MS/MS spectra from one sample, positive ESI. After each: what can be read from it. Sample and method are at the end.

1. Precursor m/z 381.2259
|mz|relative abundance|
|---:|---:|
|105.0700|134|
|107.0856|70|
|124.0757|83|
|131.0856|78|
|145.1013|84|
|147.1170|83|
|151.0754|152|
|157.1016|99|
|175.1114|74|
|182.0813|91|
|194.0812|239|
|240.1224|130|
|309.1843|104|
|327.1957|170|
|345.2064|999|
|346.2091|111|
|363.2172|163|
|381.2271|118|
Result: C21H33O6+; most likely C21H32O6 as [M+H]+. No structure assigned. (p = 0.74). Elutes at 206 s.
Peak formulas, by exact mass: 381.2271 C21H33O6+ precursor; 363.2172 C21H31O5+ loss of H2O; 345.2064 C21H29O4+ loss of 2 H2O; 327.1957 C21H27O3+ loss of 3 H2O; 309.1843 C21H25O2+ loss of H8O4; 175.1114 C12H15O+; 157.1016 C12H13+; 151.0754 C9H11O2+; 147.1170 C11H15+; 145.1013 C11H13+; 131.0856 C10H11+; 107.0856 C8H11+; 105.0700 C8H9+

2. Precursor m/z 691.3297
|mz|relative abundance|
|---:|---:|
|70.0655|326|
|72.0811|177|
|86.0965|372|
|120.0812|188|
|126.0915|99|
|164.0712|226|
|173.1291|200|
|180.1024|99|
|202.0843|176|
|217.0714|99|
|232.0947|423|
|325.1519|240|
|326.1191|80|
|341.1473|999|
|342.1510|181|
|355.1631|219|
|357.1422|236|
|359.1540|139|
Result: Low-mass fragments fit 126.0915 C7H12NO+, 120.0812 C8H10N+, 86.0965 C5H12N+, 72.0811 C4H10N+, 70.0655 C4H8N+. Possible markers: 120.0812 (phenylalanine immonium), 86.0965 (leucine or isoleucine immonium), 70.0655 (proline immonium). No confident formula. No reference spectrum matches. Elutes at 211 s.

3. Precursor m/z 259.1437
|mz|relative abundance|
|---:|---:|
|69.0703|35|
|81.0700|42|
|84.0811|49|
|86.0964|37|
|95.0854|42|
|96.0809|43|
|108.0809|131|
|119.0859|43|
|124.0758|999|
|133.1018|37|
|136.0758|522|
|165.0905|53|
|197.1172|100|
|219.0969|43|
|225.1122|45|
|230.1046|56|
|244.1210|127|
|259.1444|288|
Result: Ion formula probably C15H19N2O2+. Another ion of the same compound would help confirm this. (p = 0.55). Elutes at 205 s.
Peak formulas, by exact mass: 259.1444 C15H19N2O2+ precursor; 244.1210 C14H16N2O2+•; 165.0905 C10H13O2+ loss of C5H6N2; 136.0758 C8H10NO+; 124.0758 C7H10NO+; 119.0859 C9H11+; 108.0809 C7H10N+; 96.0809 C6H10N+; 95.0854 C7H11+; 84.0811 C5H10N+; 81.0700 C6H9+

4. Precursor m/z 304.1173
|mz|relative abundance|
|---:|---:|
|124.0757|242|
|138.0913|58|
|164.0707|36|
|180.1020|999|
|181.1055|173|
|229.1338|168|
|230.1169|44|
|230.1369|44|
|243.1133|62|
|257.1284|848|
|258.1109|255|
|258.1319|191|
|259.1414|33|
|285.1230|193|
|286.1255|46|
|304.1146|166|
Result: Low-mass fragments fit 138.0913 C8H12NO+, 124.0757 C7H10NO+. No confident formula. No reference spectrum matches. Elutes at 212 s.

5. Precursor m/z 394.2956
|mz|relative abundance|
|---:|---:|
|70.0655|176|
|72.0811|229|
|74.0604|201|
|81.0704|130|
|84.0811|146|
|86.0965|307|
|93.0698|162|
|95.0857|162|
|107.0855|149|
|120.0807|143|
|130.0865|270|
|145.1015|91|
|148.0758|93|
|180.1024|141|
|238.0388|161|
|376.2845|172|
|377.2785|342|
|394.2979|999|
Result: Ion formula probably C23H40NO4+. (p = 0.76). Elutes at 202 s.
Peak formulas, by exact mass: 394.2979 C23H40NO4+ precursor; 376.2845 C23H38NO3+ loss of H2O; 180.1024 C10H14NO2+; 148.0758 C9H10NO+; 145.1015 C11H13+; 130.0865 C6H12NO2+; 120.0807 C8H10N+; 107.0855 C8H11+; 95.0857 C7H11+; 93.0698 C7H9+; 86.0965 C5H12N+; 84.0811 C5H10N+; 81.0704 C6H9+; 74.0604 C3H8NO+; 72.0811 C4H10N+; 70.0655 C4H8N+

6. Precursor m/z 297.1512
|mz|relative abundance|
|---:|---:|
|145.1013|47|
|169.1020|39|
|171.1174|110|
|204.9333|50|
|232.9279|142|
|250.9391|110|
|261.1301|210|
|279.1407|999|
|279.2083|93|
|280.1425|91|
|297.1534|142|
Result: Mass differences fit H2O to 279.1407, 2 H2O to 261.1301. Formula candidates: C16H25O3S+ 0.71. The first would be C16H24O3S as [M+H]+. If C16H25O3S+: assigned ions: 279.1407 C16H23O2S+, 261.1301 C16H21OS+, 171.1174 C13H15+, 145.1013 C11H13+. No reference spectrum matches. Elutes at 206 s.

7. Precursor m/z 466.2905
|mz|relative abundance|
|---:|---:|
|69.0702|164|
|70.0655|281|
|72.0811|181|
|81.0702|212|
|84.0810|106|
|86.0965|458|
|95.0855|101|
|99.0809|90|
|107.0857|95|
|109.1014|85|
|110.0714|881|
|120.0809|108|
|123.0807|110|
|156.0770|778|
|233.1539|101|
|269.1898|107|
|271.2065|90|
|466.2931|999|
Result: Ion formula probably C24H40N3O6+. (p = 0.53). Elutes at 205 s.
Peak formulas, by exact mass: 466.2931 C24H40N3O6+ precursor; 271.2065 C19H27O+; 269.1898 C19H25O+; 233.1539 C15H21O2+; 156.0770 C6H10N3O2+; 123.0807 C8H11O+; 120.0809 C8H10N+; 110.0714 C5H8N3+; 109.1014 C8H13+; 107.0857 C8H11+; 99.0809 C6H11O+; 95.0855 C7H11+; 86.0965 C5H12N+; 84.0810 C5H10N+; 81.0702 C6H9+; 72.0811 C4H10N+; 70.0655 C4H8N+; 69.0702 C5H9+

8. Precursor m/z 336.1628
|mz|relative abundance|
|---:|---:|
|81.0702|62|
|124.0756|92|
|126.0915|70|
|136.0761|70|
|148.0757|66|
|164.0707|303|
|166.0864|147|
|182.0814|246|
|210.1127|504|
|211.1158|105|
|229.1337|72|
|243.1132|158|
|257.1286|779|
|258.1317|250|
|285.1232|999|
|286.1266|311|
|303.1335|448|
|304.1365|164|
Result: Reads as metal adduct ion. (p = 0.53). Elutes at 215 s.

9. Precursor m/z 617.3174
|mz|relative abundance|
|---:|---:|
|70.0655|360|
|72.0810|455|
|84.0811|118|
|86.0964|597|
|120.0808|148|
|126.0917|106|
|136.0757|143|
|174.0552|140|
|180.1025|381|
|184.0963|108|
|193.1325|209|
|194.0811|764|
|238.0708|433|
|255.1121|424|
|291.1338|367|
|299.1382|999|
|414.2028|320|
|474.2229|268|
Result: Low-mass fragments fit 136.0757 C8H10NO+, 126.0917 C7H12NO+, 120.0808 C8H10N+, 86.0964 C5H12N+, 84.0811 C5H10N+, 72.0810 C4H10N+, 70.0655 C4H8N+. Possible markers: 86.0964 (leucine or isoleucine immonium), 70.0655 (proline immonium). No confident formula. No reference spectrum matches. Elutes at 218 s.

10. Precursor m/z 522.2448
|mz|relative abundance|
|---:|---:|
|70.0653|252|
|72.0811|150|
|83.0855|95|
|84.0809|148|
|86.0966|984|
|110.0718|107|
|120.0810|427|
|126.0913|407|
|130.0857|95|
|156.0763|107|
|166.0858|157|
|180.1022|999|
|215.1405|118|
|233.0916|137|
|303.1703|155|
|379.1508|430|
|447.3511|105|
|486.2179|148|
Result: Low-mass fragments fit 156.0763 C6H10N3O2+, 126.0913 C7H12NO+, 120.0810 C8H10N+, 86.0966 C5H12N+, 84.0809 C5H10N+, 83.0855 C6H11+, 72.0811 C4H10N+, 70.0653 C4H8N+. Possible markers: 120.0810 (phenylalanine immonium), 86.0966 (leucine or isoleucine immonium), 70.0653 (proline immonium). Formula candidates: C25H36N3O9+ 0.28; C26H40N3O4S2+ 0.10. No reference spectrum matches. Elutes at 208 s.

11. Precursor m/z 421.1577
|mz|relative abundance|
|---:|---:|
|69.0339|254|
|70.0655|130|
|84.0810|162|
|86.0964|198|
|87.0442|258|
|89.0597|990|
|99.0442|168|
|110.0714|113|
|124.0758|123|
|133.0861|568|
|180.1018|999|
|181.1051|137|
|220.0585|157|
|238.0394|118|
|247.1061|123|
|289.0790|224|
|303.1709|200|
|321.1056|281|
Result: Low-mass fragments fit 133.0861 C6H13O3+, 124.0758 C7H10NO+, 110.0714 C5H8N3+, 99.0442 C5H7O2+, 89.0597 C4H9O2+, 87.0442 C4H7O2+, 86.0964 C5H12N+, 84.0810 C5H10N+, 70.0655 C4H8N+, 69.0339 C4H5O+. Possible markers: 133.0861 (polyethylene glycol unit), 89.0597 (polyethylene glycol unit), 86.0964 (leucine or isoleucine immonium). Formula candidates: C16H21N8O6+ 0.27. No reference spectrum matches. Elutes at 196 s.

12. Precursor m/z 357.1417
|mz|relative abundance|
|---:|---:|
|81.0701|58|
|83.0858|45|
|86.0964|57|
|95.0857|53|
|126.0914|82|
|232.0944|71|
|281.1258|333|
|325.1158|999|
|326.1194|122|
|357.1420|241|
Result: Mass differences fit CH4O to 325.1158. Low-mass fragments fit 126.0914 C7H12NO+, 95.0857 C7H11+, 86.0964 C5H12N+, 81.0701 C6H9+. No confident formula. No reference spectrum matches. Elutes at 214 s.

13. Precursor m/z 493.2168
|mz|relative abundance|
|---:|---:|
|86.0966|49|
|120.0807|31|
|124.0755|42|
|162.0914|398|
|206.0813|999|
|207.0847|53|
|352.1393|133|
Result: Formula candidates: C24H33N2O9+ 0.16. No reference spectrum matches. Elutes at 198 s.

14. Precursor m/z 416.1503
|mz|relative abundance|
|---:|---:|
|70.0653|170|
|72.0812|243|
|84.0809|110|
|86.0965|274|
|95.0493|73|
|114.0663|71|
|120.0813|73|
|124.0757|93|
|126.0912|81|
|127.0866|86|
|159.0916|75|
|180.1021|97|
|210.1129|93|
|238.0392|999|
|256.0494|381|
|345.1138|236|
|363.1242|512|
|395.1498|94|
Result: Low-mass fragments fit 159.0916 C10H11N2+, 127.0866 C6H11N2O+, 124.0757 C7H10NO+, 120.0813 C8H10N+, 114.0663 C4H8N3O+, 95.0493 C6H7O+, 86.0965 C5H12N+, 84.0809 C5H10N+, 72.0812 C4H10N+, 70.0653 C4H8N+. Possible markers: 86.0965 (leucine or isoleucine immonium), 70.0653 (proline immonium). Formula candidates: C18H22N7O3S+ 0.12. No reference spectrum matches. Elutes at 199 s.

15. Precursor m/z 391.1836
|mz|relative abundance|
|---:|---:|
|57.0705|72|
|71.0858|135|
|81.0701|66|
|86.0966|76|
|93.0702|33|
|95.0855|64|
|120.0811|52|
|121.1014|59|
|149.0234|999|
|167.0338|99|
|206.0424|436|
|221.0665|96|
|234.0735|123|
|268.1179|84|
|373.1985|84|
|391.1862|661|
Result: Low-mass fragments fit 121.1014 C9H13+, 120.0811 C8H10N+, 95.0855 C7H11+, 86.0966 C5H12N+, 81.0701 C6H9+, 71.0858 C5H11+, 57.0705 C4H9+. Formula candidates: C18H28N2NaO6+ 0.12. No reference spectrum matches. Elutes at 210 s.

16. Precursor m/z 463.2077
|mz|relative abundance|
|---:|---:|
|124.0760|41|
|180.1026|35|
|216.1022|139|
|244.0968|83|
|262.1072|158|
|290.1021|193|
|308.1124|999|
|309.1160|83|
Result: Ion formula probably C23H31N2O8+. (p = 0.70). Elutes at 217 s.
Peak formulas, by exact mass: 308.1124 C15H18NO6+; 290.1021 C15H16NO5+; 262.1072 C14H16NO4+; 244.0968 C14H14NO3+; 216.1022 C13H14NO2+; 124.0760 C7H10NO+

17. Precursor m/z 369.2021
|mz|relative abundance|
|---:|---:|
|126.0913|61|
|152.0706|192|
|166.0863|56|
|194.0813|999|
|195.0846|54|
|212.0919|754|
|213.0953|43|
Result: Ion formula probably C21H30NaO4+. Another ion of the same compound would help confirm this. Much of the strong signal is not assigned to this ion. Elutes at 211 s.

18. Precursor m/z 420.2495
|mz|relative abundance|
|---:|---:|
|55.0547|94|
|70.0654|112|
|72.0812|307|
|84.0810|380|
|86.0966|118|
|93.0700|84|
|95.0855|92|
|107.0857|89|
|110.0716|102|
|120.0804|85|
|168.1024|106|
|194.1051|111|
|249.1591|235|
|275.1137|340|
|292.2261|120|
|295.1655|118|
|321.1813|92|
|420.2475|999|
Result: Low-mass fragments fit 120.0804 C8H10N+, 110.0716 C5H8N3+, 107.0857 C8H11+, 95.0855 C7H11+, 93.0700 C7H9+, 86.0966 C5H12N+, 84.0810 C5H10N+, 72.0812 C4H10N+, 70.0654 C4H8N+, 55.0547 C4H7+. Possible markers: 120.0804 (phenylalanine immonium), 110.0716 (histidine immonium), 86.0966 (leucine or isoleucine immonium). No confident formula. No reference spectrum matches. Elutes at 205 s.

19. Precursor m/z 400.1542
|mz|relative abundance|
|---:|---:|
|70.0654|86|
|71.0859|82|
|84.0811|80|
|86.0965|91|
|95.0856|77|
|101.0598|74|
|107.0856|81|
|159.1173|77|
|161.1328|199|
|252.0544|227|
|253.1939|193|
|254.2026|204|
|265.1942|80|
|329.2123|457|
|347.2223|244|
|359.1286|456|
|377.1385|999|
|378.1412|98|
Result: Low-mass fragments fit 161.1328 C12H17+, 159.1173 C12H15+, 107.0856 C8H11+, 101.0598 C5H9O2+, 95.0856 C7H11+, 86.0965 C5H12N+, 84.0811 C5H10N+, 71.0859 C5H11+, 70.0654 C4H8N+. No confident formula. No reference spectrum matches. Elutes at 219 s.

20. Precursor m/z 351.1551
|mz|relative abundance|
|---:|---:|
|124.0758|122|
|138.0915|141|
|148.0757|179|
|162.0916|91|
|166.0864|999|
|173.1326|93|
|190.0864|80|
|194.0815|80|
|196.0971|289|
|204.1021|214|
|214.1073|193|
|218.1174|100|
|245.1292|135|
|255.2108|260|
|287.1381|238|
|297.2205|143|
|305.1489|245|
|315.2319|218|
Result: C17H23N2O6+; most likely C17H22N2O6 as [M+H]+. No structure assigned. (p = 0.82). Elutes at 203 s.
Peak formulas, by exact mass: 305.1489 C16H21N2O4+ loss of CH2O2; 287.1381 C16H19N2O3+ loss of CH2O2 + H2O; 245.1292 C14H17N2O2+; 218.1174 C13H16NO2+; 214.1073 C10H16NO4+; 204.1021 C12H14NO2+; 196.0971 C10H14NO3+; 194.0815 C10H12NO3+; 190.0864 C11H12NO2+; 173.1326 C13H17+; 166.0864 C9H12NO2+; 162.0916 C10H12NO+; 148.0757 C9H10NO+; 138.0915 C8H12NO+; 124.0758 C7H10NO+

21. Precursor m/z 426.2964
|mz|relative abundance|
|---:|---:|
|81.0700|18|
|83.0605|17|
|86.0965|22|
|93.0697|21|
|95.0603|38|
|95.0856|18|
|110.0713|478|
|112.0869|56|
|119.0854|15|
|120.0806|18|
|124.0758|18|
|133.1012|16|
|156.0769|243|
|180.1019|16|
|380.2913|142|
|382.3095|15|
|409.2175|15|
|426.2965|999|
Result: C22H40N3O5+; most likely C22H39N3O5 as [M+H]+. No structure assigned. A better scan would help confirm this. (p = 0.79). Elutes at 225 s.
Possible structures for C22H39N3O5 [M+H]+ (probability): 0.09 O=C(CCCCCCCCC(O)CCCCCCO)NC(Cc1cnc[nH]1)C(=O)O (in silico); 0.05 O=C(CC(O)CCCCCCCCCCCCCO)NC(Cc1c[nH]cn1)C(=O)O (in silico); 0.86 none of these
Peak formulas, by exact mass: 426.2965 C22H40N3O5+ precursor; 380.2913 C21H38N3O3+ loss of CH2O2; 156.0769 C6H10N3O2+; 112.0869 C5H10N3+; 110.0713 C5H8N3+; 95.0603 C5H7N2+; 93.0697 C7H9+; 86.0965 C5H12N+

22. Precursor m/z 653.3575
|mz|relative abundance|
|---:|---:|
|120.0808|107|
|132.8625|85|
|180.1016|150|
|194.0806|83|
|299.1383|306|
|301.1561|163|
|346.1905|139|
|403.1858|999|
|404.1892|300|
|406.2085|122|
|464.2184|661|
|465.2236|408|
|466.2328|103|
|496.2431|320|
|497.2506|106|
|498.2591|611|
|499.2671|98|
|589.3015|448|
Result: Low-mass fragments fit 120.0808 C8H10N+. No confident formula. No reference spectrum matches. Elutes at 227 s.

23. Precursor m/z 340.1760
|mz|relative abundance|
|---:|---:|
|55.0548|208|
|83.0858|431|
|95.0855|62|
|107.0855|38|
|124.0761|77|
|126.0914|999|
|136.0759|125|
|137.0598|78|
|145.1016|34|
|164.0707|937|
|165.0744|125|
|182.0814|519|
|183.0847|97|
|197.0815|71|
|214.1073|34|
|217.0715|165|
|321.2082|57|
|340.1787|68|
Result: Formula candidates: C17H26NO6+ 0.69. If C17H26NO6+: main product ions: 217.0715 C9H13O6+, 197.0815 C10H13O4+, 182.0814 C9H12NO3+, 164.0707 C9H10NO2+, 137.0598 C8H9O2+, 95.0855 C7H11+, 83.0858 C6H11+, 55.0548 C4H7+. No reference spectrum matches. Elutes at 223 s.

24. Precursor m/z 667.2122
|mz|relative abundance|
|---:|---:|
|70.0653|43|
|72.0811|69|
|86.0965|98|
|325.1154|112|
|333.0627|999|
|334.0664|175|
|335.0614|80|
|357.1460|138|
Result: Low-mass fragments fit 86.0965 C5H12N+, 72.0811 C4H10N+. No confident formula. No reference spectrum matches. Elutes at 215 s.

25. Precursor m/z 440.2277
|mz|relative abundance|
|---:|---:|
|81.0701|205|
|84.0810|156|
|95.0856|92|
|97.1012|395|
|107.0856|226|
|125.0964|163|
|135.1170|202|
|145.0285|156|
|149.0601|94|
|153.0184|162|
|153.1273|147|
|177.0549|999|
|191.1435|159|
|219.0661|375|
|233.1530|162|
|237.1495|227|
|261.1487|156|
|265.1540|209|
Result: Ion formula probably C22H34NO8+. (p = 0.86). Elutes at 227 s.
Peak formulas, by exact mass: 261.1487 C16H21O3+; 237.1495 C14H21O3+; 233.1530 C15H21O2+; 219.0661 C12H11O4+; 191.1435 C13H19O+; 177.0549 C10H9O3+; 153.1273 C10H17O+; 153.0184 C7H5O4+; 149.0601 C9H9O2+; 145.0285 C9H5O2+; 135.1170 C10H15+; 125.0964 C8H13O+; 107.0856 C8H11+; 97.1012 C7H13+; 95.0856 C7H11+; 81.0701 C6H9+
